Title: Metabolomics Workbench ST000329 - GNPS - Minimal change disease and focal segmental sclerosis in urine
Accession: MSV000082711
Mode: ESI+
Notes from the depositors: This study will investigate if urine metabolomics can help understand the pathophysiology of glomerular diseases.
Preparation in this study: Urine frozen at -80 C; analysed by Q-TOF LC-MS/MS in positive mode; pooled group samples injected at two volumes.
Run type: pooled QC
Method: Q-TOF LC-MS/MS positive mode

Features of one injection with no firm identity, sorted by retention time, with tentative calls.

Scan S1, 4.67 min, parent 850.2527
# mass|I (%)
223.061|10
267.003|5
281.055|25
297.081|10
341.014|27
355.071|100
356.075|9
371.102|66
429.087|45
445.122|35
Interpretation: Reads as siloxane background ion. Estimated probability 0.95.

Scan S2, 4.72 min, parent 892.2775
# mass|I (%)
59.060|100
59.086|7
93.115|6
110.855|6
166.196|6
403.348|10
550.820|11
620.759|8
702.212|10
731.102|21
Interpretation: No formula scored well. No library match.

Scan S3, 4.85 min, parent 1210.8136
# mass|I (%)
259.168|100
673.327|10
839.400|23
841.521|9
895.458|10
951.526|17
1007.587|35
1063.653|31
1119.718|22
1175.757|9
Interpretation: Ion formula probably C61H109N11NaO12+. Estimated probability 0.58.
Candidates for C61H109N11O12 [M+Na]+, with the chance of each: Cyclosporin B, CC=CCC(C)C(O)C1C(=O)NC(C)C(=O)N(C)CC(=O)N(C)C(CC(C)C)C(=O)NC(C(C)C)C(=O)N(C)C(CC(C)C)C(=O)NC(C)C(=O)NC(C)C(=O)N(C)C(CC(C)C)C(=O)N(C)C(CC(C)C)C(=O)N(C)C(C(C)C)C(=O)N1C 14%; Cyclosporin E, CC=CCC(C)C(O)C1C(=O)NC(CC)C(=O)N(C)CC(=O)N(C)C(CC(C)C)C(=O)NC(C(C)C)C(=O)N(C)C(CC(C)C)C(=O)NC(C)C(=O)NC(C)C(=O)N(C)C(CC(C)C)C(=O)N(C)C(CC(C)C)C(=O)NC(C(C)C)C(=O)N1C 5%; cyclosporin A metabolite M21, CC=CCC(C)C(O)C1C(=O)NC(CC)C(=O)N(C)CC(=O)NC(CC(C)C)C(=O)NC(C(C)C)C(=O)N(C)C(CC(C)C)C(=O)NC(C)C(=O)NC(C)C(=O)N(C)C(CC(C)C)C(=O)N(C)C(CC(C)C)C(=O)N(C)C(C(C)C)C(=O)N1C 4%; something else 77%
Peaks: 259.168: C17H23O2+

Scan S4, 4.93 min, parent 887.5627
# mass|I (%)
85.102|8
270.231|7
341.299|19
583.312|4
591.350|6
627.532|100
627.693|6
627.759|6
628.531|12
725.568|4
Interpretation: C47H84O13P+; most likely C47H83O13P as [M+H]+. No structure assigned. Estimated probability 0.94.
Peaks: 627.532: C41H71O4+; 85.102: C6H13+

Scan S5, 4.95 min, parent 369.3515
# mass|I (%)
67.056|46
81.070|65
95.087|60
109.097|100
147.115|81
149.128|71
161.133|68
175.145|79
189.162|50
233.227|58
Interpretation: Ion formula C27H45+; adduct and structure open. Much of the strong signal is not assigned to this ion.

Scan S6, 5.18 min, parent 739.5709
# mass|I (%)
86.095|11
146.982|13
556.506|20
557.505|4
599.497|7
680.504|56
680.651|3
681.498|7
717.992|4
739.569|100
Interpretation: Ion formula probably C40H81N2NaO6P+. This scan alone may not settle the call.

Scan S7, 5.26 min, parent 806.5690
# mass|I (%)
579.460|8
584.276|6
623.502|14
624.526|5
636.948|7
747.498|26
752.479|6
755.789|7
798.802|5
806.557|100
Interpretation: Ion formula probably C44H82NNaO8P+. This scan alone may not settle the call.

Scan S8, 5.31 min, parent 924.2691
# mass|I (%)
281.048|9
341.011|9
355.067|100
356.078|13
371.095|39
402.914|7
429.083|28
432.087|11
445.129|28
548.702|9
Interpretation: Reads as siloxane background ion. This scan alone may not settle the call. Estimated probability 0.93.

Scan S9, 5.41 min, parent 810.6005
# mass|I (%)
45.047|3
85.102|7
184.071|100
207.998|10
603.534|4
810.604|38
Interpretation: Ion formula C46H85NO8P+; adduct and structure open.

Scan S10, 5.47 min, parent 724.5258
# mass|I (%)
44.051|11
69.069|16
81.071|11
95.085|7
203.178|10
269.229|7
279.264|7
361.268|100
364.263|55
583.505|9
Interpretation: Ion formula C41H75NO7P+; adduct and structure open.

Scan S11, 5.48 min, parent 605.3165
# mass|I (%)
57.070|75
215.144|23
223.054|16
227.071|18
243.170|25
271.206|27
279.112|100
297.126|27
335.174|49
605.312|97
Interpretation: Tentatively Bis (2,4-di-tert-butylphenyl) pentaerythritol diphosphite, CC(C)(C)c1ccc(OP2OCC3(CO2)COP(Oc2ccc(C(C)(C)C)cc2C(C)(C)C)OC3)c(C(C)(C)C)c1 (C33H50O6P2, [M+H]+). Likely class: Benzene and substituted derivatives. Estimated probability 0.52.
Candidates for C33H50O6P2 [M+H]+, with the chance of each: Bis (2,4-di-tert-butylphenyl) pentaerythritol diphosphite, CC(C)(C)c1ccc(OP2OCC3(CO2)COP(Oc2ccc(C(C)(C)C)cc2C(C)(C)C)OC3)c(C(C)(C)C)c1 52%; CC(C)(C)c1ccc(C(C)(C)C)c(OP2OCC3(CO2)COP(Oc2cc(C(C)(C)C)ccc2C(C)(C)C)OC3)c1 7%; CC(C)(C)c1cccc(C(C)(C)C)c1OP1OCC2(CO1)COP(Oc1c(C(C)(C)C)cccc1C(C)(C)C)OC2 7%; CC(C)(C)c1ccc(OP2COC3(CO2)COP(Oc2ccc(C(C)(C)C)cc2C(C)(C)C)OC3)c(C(C)(C)C)c1 4%; something else 30%
Peaks: 605.312: precursor; 335.174: C12H33O6P2+; 271.206: C19H27O+; 227.071: C14H11O3+; 57.070: C4H9+

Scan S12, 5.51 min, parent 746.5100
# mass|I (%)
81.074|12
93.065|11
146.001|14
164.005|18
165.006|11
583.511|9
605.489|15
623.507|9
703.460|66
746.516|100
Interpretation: Precursor loses C2H8NO4P to 605.489. No formula scored well. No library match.

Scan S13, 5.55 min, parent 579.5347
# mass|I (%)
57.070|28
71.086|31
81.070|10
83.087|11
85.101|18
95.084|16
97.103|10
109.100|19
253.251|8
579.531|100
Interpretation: C37H71O4+; most likely C37H72O5 as [M+H-H2O]+. No structure assigned. Likely class: Glycerolipids. Estimated probability 0.85.
Peaks: 579.531: precursor; 253.251: C17H33O+; 109.100: C8H13+; 85.101: C6H13+; 81.070: C6H9+; 71.086: C5H11+; 57.070: C4H9+

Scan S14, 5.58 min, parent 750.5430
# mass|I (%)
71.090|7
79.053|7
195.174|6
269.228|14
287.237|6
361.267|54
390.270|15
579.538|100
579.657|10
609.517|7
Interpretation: Probably PE O-38:6, C43H76NO7P, as [M+H]+. This scan alone may not settle the call. Estimated probability 0.70.
Peaks: 579.538: C40H69NO+•; 287.237: C20H31O+; 195.174: C13H23O+

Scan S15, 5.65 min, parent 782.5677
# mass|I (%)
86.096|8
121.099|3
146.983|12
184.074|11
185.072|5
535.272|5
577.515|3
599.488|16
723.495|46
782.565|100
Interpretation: Probably PC 34:1, C42H82NO8P, as [M+Na]+. Estimated probability 0.75.
Peaks: 782.565: precursor; 723.495: C39H73NaO8P+ (loss of C3H9N); 146.983: C4H4O4P+; 86.096: C5H12N+

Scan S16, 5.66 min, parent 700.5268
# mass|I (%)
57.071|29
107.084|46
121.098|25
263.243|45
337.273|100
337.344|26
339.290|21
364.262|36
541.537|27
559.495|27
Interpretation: C39H75NO7P+; most likely C39H74NO7P as [M+H]+. No structure assigned. Estimated probability 0.84.
Peaks: 559.495: C36H65NO3+•; 364.262: C25H34NO+; 339.290: C24H37N+•; 337.344: C23H45O+; 337.273: C21H37O3+; 107.084: C8H11+

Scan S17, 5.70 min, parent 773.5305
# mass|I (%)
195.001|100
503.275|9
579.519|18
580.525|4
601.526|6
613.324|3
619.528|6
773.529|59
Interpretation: Ion formula probably C40H79NaO10P+.
Peaks: 773.529: precursor; 503.275: C23H45NaO8P+; 195.001: C3H9NaO6P+

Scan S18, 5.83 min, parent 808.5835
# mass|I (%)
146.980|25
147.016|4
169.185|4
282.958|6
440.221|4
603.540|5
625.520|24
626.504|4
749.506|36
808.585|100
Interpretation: Probably PC 36:2, C44H84NO8P, as [M+Na]+. Estimated probability 0.75.
Peaks: 808.585: precursor; 749.506: C41H75NaO8P+ (loss of C3H9N); 625.520: C41H69O4+

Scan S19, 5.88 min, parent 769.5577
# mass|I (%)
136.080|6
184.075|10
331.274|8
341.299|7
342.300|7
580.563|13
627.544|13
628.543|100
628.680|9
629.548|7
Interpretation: Ion formula probably C43H79NO8P+. Likely class: Glycerophospholipids. What was isolated is the M+1 isotope of that ion. Estimated probability 0.76.

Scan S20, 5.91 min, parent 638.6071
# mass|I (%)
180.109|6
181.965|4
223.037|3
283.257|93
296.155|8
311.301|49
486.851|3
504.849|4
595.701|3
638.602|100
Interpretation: Ion formula probably C40H80NO4+. This scan alone may not settle the call. Much of the strong signal is not assigned to this ion.

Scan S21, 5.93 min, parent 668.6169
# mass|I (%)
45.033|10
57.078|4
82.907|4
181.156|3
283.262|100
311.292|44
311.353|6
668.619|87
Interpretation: Ion formula probably C41H82NO5+. Estimated probability 0.67.
Peaks: 668.619: precursor; 311.292: C20H39O2+; 283.262: C18H35O2+; 45.033: C2H5O+

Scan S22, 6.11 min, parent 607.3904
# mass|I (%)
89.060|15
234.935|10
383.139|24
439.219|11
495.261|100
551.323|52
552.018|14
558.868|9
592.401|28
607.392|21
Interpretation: No formula scored well. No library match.

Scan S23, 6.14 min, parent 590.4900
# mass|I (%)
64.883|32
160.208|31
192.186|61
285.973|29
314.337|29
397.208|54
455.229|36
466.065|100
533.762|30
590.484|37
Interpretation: Ion formula C35H69KNO3+; adduct and structure open. This ion alone may not settle the call. Much of the strong signal is not assigned to this ion.

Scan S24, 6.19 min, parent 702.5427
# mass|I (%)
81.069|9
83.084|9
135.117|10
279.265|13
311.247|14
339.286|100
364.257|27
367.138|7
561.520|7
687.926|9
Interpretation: Ion formula C39H77NO7P+; adduct and structure open. Much of the strong signal is not assigned to this ion.

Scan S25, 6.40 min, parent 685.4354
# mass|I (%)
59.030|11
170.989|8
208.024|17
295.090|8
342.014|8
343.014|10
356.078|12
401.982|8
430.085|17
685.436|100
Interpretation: Ion formula C42H63NaO4P+; adduct and structure open. This ion alone may not settle the call.

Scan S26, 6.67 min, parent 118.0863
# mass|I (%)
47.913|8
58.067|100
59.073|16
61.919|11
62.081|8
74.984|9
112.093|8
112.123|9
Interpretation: Ion formula probably C5H12NO2+. Much of the strong signal is not assigned to this ion.

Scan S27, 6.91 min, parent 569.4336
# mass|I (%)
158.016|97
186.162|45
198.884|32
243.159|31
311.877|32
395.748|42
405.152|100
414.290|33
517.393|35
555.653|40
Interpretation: Ion formula probably C35H62KO3+. This ion alone may not settle the call. Much of the strong signal is not assigned to this ion.

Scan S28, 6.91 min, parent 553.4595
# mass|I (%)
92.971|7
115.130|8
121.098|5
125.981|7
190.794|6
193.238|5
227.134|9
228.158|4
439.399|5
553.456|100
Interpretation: Ion formula C35H62NaO3+; adduct and structure open. This ion alone may not settle the call.

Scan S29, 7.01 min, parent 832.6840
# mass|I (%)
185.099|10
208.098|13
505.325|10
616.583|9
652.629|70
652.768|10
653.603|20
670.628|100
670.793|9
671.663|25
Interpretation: Ion formula probably C47H94NO10+. Estimated probability 0.65.
Peaks: 670.628: C41H84NO5+; 653.603: C41H81O5+; 616.583: C37H78NO5+

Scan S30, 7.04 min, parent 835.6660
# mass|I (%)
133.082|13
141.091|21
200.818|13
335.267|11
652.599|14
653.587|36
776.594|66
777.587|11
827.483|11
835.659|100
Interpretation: C47H93N2NaO6P+; most likely C47H93N2O6P as [M+Na]+. No structure assigned.

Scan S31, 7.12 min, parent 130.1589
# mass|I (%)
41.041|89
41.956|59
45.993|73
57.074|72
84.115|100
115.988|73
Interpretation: Ion formula probably C8H20N+. Much of the strong signal is not assigned to this ion.

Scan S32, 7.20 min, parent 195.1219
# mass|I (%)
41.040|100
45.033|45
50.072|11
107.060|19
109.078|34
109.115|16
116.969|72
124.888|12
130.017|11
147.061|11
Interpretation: No formula scored well. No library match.

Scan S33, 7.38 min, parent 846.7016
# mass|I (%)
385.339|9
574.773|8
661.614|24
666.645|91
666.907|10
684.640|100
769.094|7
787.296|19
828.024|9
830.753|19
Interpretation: Ion formula C48H96NO10+; adduct and structure open.

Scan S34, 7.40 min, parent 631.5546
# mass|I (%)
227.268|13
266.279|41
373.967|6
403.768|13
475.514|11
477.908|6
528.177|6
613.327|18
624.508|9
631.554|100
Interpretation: Ion formula probably C38H76KN2O2+. This ion alone may not settle the call.
